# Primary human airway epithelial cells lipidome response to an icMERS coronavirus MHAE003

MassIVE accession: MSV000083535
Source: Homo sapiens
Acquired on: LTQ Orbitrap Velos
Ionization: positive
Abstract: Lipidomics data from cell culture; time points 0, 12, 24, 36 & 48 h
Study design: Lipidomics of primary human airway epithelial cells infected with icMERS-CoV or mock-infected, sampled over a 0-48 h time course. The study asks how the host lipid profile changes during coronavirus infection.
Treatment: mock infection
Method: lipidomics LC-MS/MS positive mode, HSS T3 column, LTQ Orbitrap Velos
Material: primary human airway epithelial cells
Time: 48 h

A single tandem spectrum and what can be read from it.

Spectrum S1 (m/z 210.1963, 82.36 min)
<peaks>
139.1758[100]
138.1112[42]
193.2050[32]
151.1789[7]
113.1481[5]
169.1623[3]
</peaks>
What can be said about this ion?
Composition C12H24N3+; not identified further. This scan alone may not settle the call. Much of the strong signal is not assigned to this ion.
